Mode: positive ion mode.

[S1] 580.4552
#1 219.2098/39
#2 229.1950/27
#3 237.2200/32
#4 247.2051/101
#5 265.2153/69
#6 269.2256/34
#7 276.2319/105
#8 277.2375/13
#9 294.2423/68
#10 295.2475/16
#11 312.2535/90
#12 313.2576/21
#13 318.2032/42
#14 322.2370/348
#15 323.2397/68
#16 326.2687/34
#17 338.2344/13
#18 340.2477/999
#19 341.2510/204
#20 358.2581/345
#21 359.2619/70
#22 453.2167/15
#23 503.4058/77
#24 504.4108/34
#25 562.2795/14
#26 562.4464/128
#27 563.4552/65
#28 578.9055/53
Best ion formula, uncertain: C34H62NO6+. A better scan would help confirm this. tR 10.8 min.
Annotated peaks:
  247.2051 C17H27O+
  265.2153 C17H29O2+
  276.2319 C18H30NO+
  294.2423 C18H32NO2+
  312.2535 C18H34NO3+
  322.2370 C19H32NO3+
  340.2477 C19H34NO4+
  358.2581 C19H36NO5+
  562.4464 C34H60NO5+

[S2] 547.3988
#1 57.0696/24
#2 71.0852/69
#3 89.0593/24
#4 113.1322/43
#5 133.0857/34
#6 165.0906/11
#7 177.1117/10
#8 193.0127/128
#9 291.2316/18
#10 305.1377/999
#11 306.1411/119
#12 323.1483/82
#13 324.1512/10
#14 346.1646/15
Likely formula C33H54O6 ([M+H]+, ion C33H55O6+). Class: Benzene and substituted derivatives. tR 10.8 min.
Annotated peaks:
  71.0852 C5H11+
  113.1322 C8H17+
  193.0127 C9H5O5+
  305.1377 C17H21O5+
  323.1483 C17H23O6+
Structure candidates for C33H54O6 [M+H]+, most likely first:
  30% Tris(2-ethylhexyl)trimellitate, CCCCC(CC)COC(=O)c1ccc(C(=O)OCC(CC)CCCC)c(C(=O)OCC(CC)CCCC)c1
  15% trioctyl benzene-1,2,4-tricarboxylate, CCCCCCCCOC(=O)c1ccc(C(=O)OCCCCCCCC)c(C(=O)OCCCCCCCC)c1
  14% tris(6-methylheptyl) benzene-1,2,4-tricarboxylate, CC(C)CCCCCOC(=O)c1ccc(C(=O)OCCCCCC(C)C)c(C(=O)OCCCCCC(C)C)c1
  41% something else

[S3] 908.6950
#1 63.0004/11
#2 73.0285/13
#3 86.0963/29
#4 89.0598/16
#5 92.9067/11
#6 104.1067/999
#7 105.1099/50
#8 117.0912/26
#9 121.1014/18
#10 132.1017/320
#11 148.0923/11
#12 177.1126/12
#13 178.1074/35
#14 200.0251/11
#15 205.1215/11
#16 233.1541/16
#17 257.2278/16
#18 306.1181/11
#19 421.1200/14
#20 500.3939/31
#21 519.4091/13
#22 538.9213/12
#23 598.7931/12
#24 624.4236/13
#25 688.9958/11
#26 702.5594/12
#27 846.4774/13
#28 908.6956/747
Best ion formula, uncertain: C56H94NO8+. tR 10.8 min.
Annotated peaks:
  104.1067 C5H14NO+
  132.1017 C6H14NO2+
  908.6956 C56H94NO8+ (precursor)

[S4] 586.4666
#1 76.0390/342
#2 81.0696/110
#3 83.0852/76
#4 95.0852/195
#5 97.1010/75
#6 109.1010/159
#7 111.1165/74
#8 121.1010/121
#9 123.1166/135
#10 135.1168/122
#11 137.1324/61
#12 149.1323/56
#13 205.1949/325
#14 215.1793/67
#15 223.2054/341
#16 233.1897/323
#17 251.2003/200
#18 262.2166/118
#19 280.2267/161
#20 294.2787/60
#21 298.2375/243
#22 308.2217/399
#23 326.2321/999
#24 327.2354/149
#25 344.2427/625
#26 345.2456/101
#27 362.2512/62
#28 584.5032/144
Candidate ion formulas, none certain: C33H64NO7+ 0.71. If C33H64NO7+: main product ions: 362.2512 C18H36NO6+, 344.2427 C18H34NO5+, 326.2321 C18H32NO4+, 308.2217 C18H30NO3+, 298.2375 C17H32NO3+, 294.2787 C19H36NO+, 280.2267 C17H30NO2+, 262.2166 C17H28NO+, 251.2003 C16H27O2+, 233.1897 C16H25O+, 223.2054 C15H27O+, 215.1793 C16H23+, 205.1949 C15H25+, 149.1323 C11H17+, 137.1324 C10H17+, 135.1168 C10H15+, 123.1166 C9H15+, 121.1010 C9H13+, 111.1165 C8H15+, 109.1010 C8H13+, 97.1010 C7H13+, 95.0852 C7H11+, 83.0852 C6H11+, 81.0696 C6H9+, 76.0390 C2H6NO2+. tR 10.9 min.

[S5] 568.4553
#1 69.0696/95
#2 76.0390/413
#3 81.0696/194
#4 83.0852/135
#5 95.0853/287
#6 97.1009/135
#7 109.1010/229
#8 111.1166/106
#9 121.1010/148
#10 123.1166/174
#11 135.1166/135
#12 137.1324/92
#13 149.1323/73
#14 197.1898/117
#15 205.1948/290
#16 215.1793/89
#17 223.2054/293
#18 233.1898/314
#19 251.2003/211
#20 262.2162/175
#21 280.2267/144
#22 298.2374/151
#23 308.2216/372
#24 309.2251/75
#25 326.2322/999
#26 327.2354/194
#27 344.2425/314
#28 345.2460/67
Best ion formula, uncertain: C33H62NO6+. The call may need more than this one scan. tR 10.9 min.
Annotated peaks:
  69.0696 C5H9+
  81.0696 C6H9+
  83.0852 C6H11+
  95.0853 C7H11+
  97.1009 C7H13+
  109.1010 C8H13+
  111.1166 C8H15+
  121.1010 C9H13+
  123.1166 C9H15+
  135.1166 C10H15+
  137.1324 C10H17+
  149.1323 C11H17+
  197.1898 C13H25O+
  205.1948 C15H25+
  215.1793 C16H23+
  223.2054 C15H27O+
  233.1898 C16H25O+
  251.2003 C16H27O2+
  262.2162 C17H28NO+
  280.2267 C17H30NO2+
  298.2374 C17H32NO3+
  308.2216 C18H30NO3+
  326.2322 C18H32NO4+
  344.2425 C18H34NO5+

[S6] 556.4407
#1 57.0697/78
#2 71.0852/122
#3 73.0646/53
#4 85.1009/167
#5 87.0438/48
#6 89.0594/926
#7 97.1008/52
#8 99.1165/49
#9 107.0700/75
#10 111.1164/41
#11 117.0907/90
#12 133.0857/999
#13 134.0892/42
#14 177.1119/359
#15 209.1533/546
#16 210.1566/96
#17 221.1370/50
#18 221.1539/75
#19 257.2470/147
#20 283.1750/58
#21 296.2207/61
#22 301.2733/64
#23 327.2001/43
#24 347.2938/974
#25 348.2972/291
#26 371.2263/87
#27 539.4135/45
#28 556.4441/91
[M+NH4]+ of C28H58O9; a weak lead is Octaethylene glycol monododecyl ether, CCCCCCCCCCCCOCCOCCOCCOCCOCCOCCOCCOCCO or something close to it. Class: Organooxygen compounds. tR 10.9 min.
Annotated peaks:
  57.0697 C4H9+
  71.0852 C5H11+
  73.0646 C4H9O+
  85.1009 C6H13+
  87.0438 C4H7O2+
  89.0594 C4H9O2+
  97.1008 C7H13+
  99.1165 C7H15+
  107.0700 C4H11O3+
  111.1164 C8H15+
  117.0907 C6H13O2+
  177.1119 C8H17O4+
  209.1533 C13H21O2+
  221.1370 C10H21O5+
  221.1539 C14H21O2+
  257.2470 C16H33O2+
  283.1750 C12H27O7+
  296.2207 C17H30NO3+
  301.2733 C18H37O3+
  327.2001 C14H31O8+
  371.2263 C16H35O9+
  539.4135 C28H59O9+
  556.4441 C28H62NO9+ (precursor)
Structure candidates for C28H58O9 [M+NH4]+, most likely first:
  68% Octaethylene glycol monododecyl ether, CCCCCCCCCCCCOCCOCCOCCOCCOCCOCCOCCOCCO
  32% something else

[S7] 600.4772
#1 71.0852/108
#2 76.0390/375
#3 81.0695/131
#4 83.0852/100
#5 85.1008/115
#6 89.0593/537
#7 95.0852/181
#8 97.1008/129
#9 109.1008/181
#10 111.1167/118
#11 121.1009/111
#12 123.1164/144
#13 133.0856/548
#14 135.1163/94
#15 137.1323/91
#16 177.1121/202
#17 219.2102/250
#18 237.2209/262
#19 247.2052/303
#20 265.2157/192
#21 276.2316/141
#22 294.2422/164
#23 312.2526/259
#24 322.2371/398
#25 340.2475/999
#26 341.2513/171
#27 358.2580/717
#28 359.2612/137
Low-mass fragments fit 137.1323 C10H17+, 135.1163 C10H15+, 123.1164 C9H15+, 121.1009 C9H13+, 111.1167 C8H15+, 109.1008 C8H13+, 97.1008 C7H13+, 95.0852 C7H11+, 89.0593 C4H9O2+, 85.1008 C6H13+, 83.0852 C6H11+, 81.0695 C6H9+, 76.0390 C2H6NO2+, 71.0852 C5H11+. Commonly read as 89.0593 (polyethylene glycol unit), though other structures fit. tR 11.1 min.

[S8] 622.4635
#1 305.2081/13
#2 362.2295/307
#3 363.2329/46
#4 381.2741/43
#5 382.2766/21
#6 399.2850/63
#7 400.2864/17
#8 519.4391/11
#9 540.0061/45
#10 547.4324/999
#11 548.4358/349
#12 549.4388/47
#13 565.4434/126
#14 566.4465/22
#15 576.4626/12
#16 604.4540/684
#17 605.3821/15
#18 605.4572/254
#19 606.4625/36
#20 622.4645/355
Likely formula C34H65NO7 ([M+Na]+, ion C34H65NNaO7+). Another ion of the same compound would help confirm this. tR 11.1 min.
Annotated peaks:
  362.2295 C19H33NNaO4+
  547.4324 C32H60NaO5+
  604.4540 C34H63NNaO6+
  622.4645 C34H65NNaO7+ (precursor)

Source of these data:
Organism: Ostreopsis
Mass spectrometer: LTQ Orbitrap Elite
Material: culture supernatant
Method: HCD 25 fragmentation
Extract: PPL solid phase extraction at pH 2
Study: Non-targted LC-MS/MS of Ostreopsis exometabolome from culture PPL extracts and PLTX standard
Keywords: Ostreopsis, DOM, exometabolome
